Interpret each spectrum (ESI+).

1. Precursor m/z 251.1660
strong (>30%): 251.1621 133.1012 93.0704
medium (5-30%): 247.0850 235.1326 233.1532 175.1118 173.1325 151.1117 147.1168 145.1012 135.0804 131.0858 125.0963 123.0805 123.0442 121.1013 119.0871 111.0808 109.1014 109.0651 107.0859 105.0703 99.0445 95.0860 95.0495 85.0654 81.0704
By mass alone: 173.1325 C13H17+, 147.1168 C11H15+, 145.1012 C11H13+, 131.0858 C10H11+, 125.0963 C8H13O+, 123.0805 C8H11O+, 123.0442 C7H7O2+, 121.1013 C9H13+, 111.0808 C7H11O+, 109.1014 C8H13+, 109.0651 C7H9O+, 107.0859 C8H11+, 105.0703 C8H9+, 99.0445 C5H7O2+, 95.0860 C7H11+, 95.0495 C6H7O+, 93.0704 C7H9+, 85.0654 C5H9O+, 81.0704 C6H9+. RT = 3.5 min

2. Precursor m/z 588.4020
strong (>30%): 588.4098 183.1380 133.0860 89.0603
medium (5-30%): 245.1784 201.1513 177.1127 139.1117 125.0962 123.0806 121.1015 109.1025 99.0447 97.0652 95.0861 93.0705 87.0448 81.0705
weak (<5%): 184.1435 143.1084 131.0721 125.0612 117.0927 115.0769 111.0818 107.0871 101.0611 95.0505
By mass alone: 125.0962 C8H13O+, 123.0806 C8H11O+, 121.1015 C9H13+, 99.0447 C5H7O2+, 97.0652 C6H9O+, 95.0861 C7H11+, 93.0705 C7H9+, 89.0603 C4H9O2+, 87.0448 C4H7O2+, 81.0705 C6H9+. RT = 3.6 min

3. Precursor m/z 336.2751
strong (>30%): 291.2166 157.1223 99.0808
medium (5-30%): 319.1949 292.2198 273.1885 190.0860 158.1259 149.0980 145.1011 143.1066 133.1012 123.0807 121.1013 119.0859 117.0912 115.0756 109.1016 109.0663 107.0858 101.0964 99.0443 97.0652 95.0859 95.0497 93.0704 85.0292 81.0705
Best ion formula, uncertain: C17H38NO5+. This spectrum alone may not be enough to confirm it. Confidence 0.61. RT = 3.7 min.
Peak formulas, by exact mass: m/z 81.0705 C6H9+; m/z 85.0292 C4H5O2+; m/z 93.0704 C7H9+; m/z 95.0497 C6H7O+; m/z 95.0859 C7H11+; m/z 97.0652 C6H9O+; m/z 99.0443 C5H7O2+; m/z 99.0808 C6H11O+; m/z 101.0964 C6H13O+; m/z 107.0858 C8H11+; m/z 109.1016 C8H13+; m/z 115.0756 C6H11O2+; m/z 117.0912 C6H13O2+; m/z 119.0859 C9H11+; m/z 121.1013 C9H13+; m/z 123.0807 C8H11O+; m/z 143.1066 C8H15O2+; m/z 145.1011 C11H13+; m/z 157.1223 C9H17O2+; m/z 291.2166 C15H31O5+ loss of C2H7N

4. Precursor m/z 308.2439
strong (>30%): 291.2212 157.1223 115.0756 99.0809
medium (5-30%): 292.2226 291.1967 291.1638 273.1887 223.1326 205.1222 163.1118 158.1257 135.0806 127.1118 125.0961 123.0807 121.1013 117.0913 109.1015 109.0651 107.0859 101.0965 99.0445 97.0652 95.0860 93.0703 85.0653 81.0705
Ion C15H34NO5+, likely [M+NH4]+ of C15H30O5; structure open. Confidence 0.79. RT = 3.7 min.
Peak formulas, by exact mass: m/z 81.0705 C6H9+; m/z 85.0653 C5H9O+; m/z 93.0703 C7H9+; m/z 95.0860 C7H11+; m/z 97.0652 C6H9O+; m/z 99.0445 C5H7O2+; m/z 99.0809 C6H11O+; m/z 101.0965 C6H13O+; m/z 107.0859 C8H11+; m/z 109.0651 C7H9O+; m/z 109.1015 C8H13+; m/z 115.0756 C6H11O2+; m/z 117.0913 C6H13O2+; m/z 121.1013 C9H13+; m/z 123.0807 C8H11O+; m/z 125.0961 C8H13O+; m/z 127.1118 C8H15O+; m/z 135.0806 C9H11O+; m/z 157.1223 C9H17O2+; m/z 163.1118 C11H15O+

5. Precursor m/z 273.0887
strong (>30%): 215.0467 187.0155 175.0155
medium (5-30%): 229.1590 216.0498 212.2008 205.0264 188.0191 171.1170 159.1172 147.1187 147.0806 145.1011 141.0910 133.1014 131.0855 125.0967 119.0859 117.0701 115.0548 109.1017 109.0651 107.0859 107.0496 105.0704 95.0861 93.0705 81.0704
Best ion formula, uncertain: C12H18O5P+. Confidence 0.78. RT = 3.7 min.
Peak formulas, by exact mass: m/z 81.0704 C6H9+; m/z 93.0705 C7H9+; m/z 95.0861 C7H11+; m/z 105.0704 C8H9+; m/z 107.0496 C7H7O+; m/z 107.0859 C8H11+; m/z 109.0651 C7H9O+; m/z 109.1017 C8H13+; m/z 115.0548 C9H7+; m/z 117.0701 C9H9+; m/z 119.0859 C9H11+; m/z 125.0967 C8H13O+; m/z 131.0855 C10H11+; m/z 141.0910 C8H13O2+; m/z 145.1011 C11H13+; m/z 147.0806 C10H11O+; m/z 175.0155 C6H8O4P+ loss of C6H10O; m/z 187.0155 C7H8O4P+ loss of C5H10O; m/z 205.0264 C7H10O5P+ loss of C5H8; m/z 215.0467 C9H12O4P+ loss of C3H6O

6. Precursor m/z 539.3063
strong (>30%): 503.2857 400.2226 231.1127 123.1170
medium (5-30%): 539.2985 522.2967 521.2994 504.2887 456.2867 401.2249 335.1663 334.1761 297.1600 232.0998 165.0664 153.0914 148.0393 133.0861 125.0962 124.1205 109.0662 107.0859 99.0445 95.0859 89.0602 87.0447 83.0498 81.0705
Formula candidates: C26H43N4O8+ (84% of fragment height). Neutral losses: 2 H2O to 503.2857. By mass alone: 125.0962 C8H13O+, 123.1170 C9H15+, 107.0859 C8H11+, 99.0445 C5H7O2+, 95.0859 C7H11+, 89.0602 C4H9O2+, 87.0447 C4H7O2+, 83.0498 C5H7O+, 81.0705 C6H9+. RT = 3.8 min

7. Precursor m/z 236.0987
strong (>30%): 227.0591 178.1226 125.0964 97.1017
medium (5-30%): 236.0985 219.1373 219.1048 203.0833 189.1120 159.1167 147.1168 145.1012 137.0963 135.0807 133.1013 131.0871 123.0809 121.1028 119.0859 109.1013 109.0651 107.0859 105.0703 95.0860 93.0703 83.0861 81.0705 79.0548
By mass alone: 159.1167 C12H15+. RT = 4.0 min

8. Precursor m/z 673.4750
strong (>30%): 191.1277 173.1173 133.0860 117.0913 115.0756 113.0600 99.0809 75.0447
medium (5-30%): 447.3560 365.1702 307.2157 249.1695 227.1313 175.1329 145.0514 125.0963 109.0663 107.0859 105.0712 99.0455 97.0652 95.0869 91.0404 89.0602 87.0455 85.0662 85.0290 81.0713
Ion C33H69O13+, likely [M+H]+ of C33H68O13; structure open. Confidence 0.80. RT = 4.1 min.
Peak formulas, by exact mass: m/z 75.0447 C3H7O2+; m/z 85.0290 C4H5O2+; m/z 89.0602 C4H9O2+; m/z 97.0652 C6H9O+; m/z 99.0809 C6H11O+; m/z 107.0859 C8H11+; m/z 113.0600 C6H9O2+; m/z 115.0756 C6H11O2+; m/z 117.0913 C6H13O2+; m/z 125.0963 C8H13O+; m/z 173.1173 C9H17O3+; m/z 175.1329 C9H19O3+; m/z 191.1277 C9H19O4+; m/z 249.1695 C12H25O5+
Structure candidates for C33H68O13 [M+H]+, most likely first: 0.10 CC(COCC(C)OC(C)COCC(C)OC(C)CO)OCC(O)COCC(C)OCC(C)OC(C)COCC(C)OC(C)CO; 0.90 other

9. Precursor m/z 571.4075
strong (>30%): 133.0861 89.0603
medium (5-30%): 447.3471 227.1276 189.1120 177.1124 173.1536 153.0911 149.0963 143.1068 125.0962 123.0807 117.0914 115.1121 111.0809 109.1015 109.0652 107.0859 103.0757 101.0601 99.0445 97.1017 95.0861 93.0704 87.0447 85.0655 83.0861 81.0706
Formula candidates: C29H55N4O7+ (100% of fragment height). By mass alone: 149.0963 C10H13O+, 143.1068 C8H15O2+, 125.0962 C8H13O+, 123.0807 C8H11O+, 117.0914 C6H13O2+, 115.1121 C7H15O+, 111.0809 C7H11O+, 109.1015 C8H13+, 109.0652 C7H9O+, 107.0859 C8H11+, 103.0757 C5H11O2+, 101.0601 C5H9O2+, 99.0445 C5H7O2+, 97.1017 C7H13+, 95.0861 C7H11+, 93.0704 C7H9+, 89.0603 C4H9O2+, 87.0447 C4H7O2+, 85.0655 C5H9O+, 83.0861 C6H11+, 81.0706 C6H9+. RT = 4.5 min

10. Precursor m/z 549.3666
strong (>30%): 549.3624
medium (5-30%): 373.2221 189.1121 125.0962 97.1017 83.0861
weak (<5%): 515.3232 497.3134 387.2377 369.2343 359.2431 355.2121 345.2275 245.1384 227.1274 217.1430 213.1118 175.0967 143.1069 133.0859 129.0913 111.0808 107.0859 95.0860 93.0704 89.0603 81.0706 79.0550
By mass alone: 143.1069 C8H15O2+, 129.0913 C7H13O2+, 125.0962 C8H13O+, 111.0808 C7H11O+, 107.0859 C8H11+, 97.1017 C7H13+, 95.0860 C7H11+, 93.0704 C7H9+, 89.0603 C4H9O2+, 83.0861 C6H11+, 81.0706 C6H9+, 79.0550 C6H7+. RT = 4.5 min

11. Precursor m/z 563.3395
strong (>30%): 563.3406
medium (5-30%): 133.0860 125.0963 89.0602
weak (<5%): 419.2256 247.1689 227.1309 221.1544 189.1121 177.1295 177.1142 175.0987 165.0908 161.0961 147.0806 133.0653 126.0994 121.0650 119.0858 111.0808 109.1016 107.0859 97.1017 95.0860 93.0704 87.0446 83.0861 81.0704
By mass alone: 125.0963 C8H13O+, 121.0650 C8H9O+, 119.0858 C9H11+, 111.0808 C7H11O+, 109.1016 C8H13+, 107.0859 C8H11+, 97.1017 C7H13+, 95.0860 C7H11+, 93.0704 C7H9+, 89.0602 C4H9O2+, 87.0446 C4H7O2+, 83.0861 C6H11+, 81.0704 C6H9+. RT = 4.6 min

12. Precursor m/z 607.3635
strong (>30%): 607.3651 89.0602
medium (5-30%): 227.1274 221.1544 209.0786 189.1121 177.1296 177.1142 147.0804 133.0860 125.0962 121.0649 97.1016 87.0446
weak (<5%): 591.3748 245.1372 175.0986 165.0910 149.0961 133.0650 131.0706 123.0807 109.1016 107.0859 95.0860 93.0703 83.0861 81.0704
Best ion formula, uncertain: C28H56NaO12+. Another ion of the same compound would help confirm this. Confidence 0.59. RT = 4.6 min.
Peak formulas, by exact mass: m/z 81.0704 C6H9+; m/z 83.0861 C6H11+; m/z 87.0446 C4H7O2+; m/z 89.0602 C4H9O2+; m/z 93.0703 C7H9+; m/z 95.0860 C7H11+; m/z 97.1016 C7H13+; m/z 107.0859 C8H11+; m/z 109.1016 C8H13+; m/z 121.0649 C8H9O+; m/z 123.0807 C8H11O+; m/z 125.0962 C8H13O+; m/z 131.0706 C6H11O3+; m/z 133.0650 C9H9O+; m/z 147.0804 C10H11O+; m/z 149.0961 C10H13O+; m/z 165.0910 C10H13O2+; m/z 189.1121 C9H17O4+; m/z 221.1544 C14H21O2+; m/z 227.1274 C12H19O4+; m/z 245.1372 C10H22NaO5+; m/z 607.3651 precursor

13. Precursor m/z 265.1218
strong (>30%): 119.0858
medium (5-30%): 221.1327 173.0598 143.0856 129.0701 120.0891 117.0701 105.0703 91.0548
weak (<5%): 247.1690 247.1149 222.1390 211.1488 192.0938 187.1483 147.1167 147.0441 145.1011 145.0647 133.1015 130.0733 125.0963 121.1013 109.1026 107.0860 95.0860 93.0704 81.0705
Best ion formula, uncertain: C18H17O2+. Confidence 0.81. RT = 4.9 min.
Peak formulas, by exact mass: m/z 81.0705 C6H9+; m/z 91.0548 C7H7+; m/z 95.0860 C7H11+; m/z 105.0703 C8H9+; m/z 107.0860 C8H11+; m/z 117.0701 C9H9+; m/z 119.0858 C9H11+; m/z 129.0701 C10H9+; m/z 143.0856 C11H11+; m/z 145.0647 C10H9O+; m/z 173.0598 C11H9O2+ loss of C7H8; m/z 221.1327 C17H17+ loss of CO2

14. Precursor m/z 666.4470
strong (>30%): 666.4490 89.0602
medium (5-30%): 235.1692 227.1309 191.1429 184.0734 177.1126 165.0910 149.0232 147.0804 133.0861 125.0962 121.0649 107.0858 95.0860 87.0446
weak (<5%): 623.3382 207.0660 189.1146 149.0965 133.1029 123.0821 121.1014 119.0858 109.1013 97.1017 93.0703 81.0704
By mass alone: 149.0965 C10H13O+, 125.0962 C8H13O+, 121.1014 C9H13+, 121.0649 C8H9O+, 119.0858 C9H11+, 109.1013 C8H13+, 107.0858 C8H11+, 97.1017 C7H13+, 95.0860 C7H11+, 93.0703 C7H9+, 89.0602 C4H9O2+, 87.0446 C4H7O2+, 81.0704 C6H9+. RT = 4.9 min

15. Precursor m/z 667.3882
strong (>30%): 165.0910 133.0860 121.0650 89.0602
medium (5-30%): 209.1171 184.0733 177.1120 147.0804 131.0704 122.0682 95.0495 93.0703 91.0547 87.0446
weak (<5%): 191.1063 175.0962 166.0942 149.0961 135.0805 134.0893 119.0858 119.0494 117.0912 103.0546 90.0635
Formula candidates: C32H59O14+ (88% of fragment height). By mass alone: 131.0704 C6H11O3+, 121.0650 C8H9O+, 95.0495 C6H7O+, 93.0703 C7H9+, 91.0547 C7H7+, 89.0602 C4H9O2+, 87.0446 C4H7O2+. RT = 5.4 min

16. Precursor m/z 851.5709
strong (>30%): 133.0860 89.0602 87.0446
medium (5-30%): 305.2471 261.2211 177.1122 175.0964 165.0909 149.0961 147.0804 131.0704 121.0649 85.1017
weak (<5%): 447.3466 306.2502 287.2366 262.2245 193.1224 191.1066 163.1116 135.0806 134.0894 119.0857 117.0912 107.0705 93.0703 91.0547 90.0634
By mass alone: 149.0961 C10H13O+, 131.0704 C6H11O3+, 121.0649 C8H9O+, 89.0602 C4H9O2+, 87.0446 C4H7O2+, 85.1017 C6H13+. RT = 5.5 min

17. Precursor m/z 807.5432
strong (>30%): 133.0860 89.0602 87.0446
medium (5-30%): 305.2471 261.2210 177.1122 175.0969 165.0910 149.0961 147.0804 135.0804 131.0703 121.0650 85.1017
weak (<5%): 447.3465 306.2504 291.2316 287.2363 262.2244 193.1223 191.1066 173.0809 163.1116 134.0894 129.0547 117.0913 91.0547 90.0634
Best ion formula, uncertain: C42H79O14+. Another ion of the same compound would help confirm this. Confidence 0.73. RT = 5.5 min.
Peak formulas, by exact mass: m/z 85.1017 C6H13+; m/z 87.0446 C4H7O2+; m/z 89.0602 C4H9O2+; m/z 121.0650 C8H9O+; m/z 131.0703 C6H11O3+; m/z 135.0804 C9H11O+; m/z 147.0804 C10H11O+; m/z 149.0961 C10H13O+; m/z 163.1116 C11H15O+; m/z 165.0910 C10H13O2+; m/z 175.0969 C8H15O4+; m/z 177.1122 C8H17O4+; m/z 261.2210 C18H29O+; m/z 305.2471 C20H33O2+

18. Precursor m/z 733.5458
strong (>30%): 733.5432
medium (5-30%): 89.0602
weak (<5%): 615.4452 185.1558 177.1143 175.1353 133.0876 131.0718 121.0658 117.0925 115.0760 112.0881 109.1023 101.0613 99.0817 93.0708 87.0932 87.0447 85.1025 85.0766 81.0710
Ion C38H78NaO11+, likely [M+Na]+ of C38H78O11; structure open. Another ion of the same compound would help confirm this. Confidence 0.79. RT = 6.1 min.
Peak formulas, by exact mass: m/z 87.0447 C4H7O2+; m/z 93.0708 C7H9+; m/z 109.1023 C8H13+; m/z 115.0760 C6H11O2+; m/z 121.0658 C8H9O+; m/z 615.4452 C32H64NaO9+; m/z 733.5432 precursor

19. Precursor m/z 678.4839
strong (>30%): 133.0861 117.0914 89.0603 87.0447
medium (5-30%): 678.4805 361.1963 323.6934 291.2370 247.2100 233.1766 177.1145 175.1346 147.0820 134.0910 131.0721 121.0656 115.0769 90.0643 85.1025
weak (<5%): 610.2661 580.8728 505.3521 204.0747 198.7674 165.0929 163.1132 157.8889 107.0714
By mass alone: 121.0656 C8H9O+, 117.0914 C6H13O2+, 89.0603 C4H9O2+, 87.0447 C4H7O2+. RT = 7.2 min

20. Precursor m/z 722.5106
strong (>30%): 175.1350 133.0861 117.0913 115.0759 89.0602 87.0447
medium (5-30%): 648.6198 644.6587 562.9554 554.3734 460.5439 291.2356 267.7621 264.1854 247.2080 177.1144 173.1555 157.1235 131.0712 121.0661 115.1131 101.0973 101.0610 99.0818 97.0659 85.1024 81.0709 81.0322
By mass alone: 117.0913 C6H13O2+, 115.0759 C6H11O2+, 89.0602 C4H9O2+, 87.0447 C4H7O2+. RT = 7.2 min

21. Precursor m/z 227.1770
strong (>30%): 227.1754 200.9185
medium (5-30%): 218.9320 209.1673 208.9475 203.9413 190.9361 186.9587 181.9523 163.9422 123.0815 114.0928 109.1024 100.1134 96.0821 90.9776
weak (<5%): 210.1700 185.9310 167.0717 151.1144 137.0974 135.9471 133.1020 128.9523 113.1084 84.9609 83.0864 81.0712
Neutral losses: H2O to 209.1673. RT = 8.9 min

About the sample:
Listed for the study as a whole: Homo sapiens, environmental samples
Instrument: Orbitrap (Q-Exactive)
Study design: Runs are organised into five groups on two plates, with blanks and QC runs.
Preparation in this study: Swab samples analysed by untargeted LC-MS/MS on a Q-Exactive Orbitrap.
This injection: material: swab
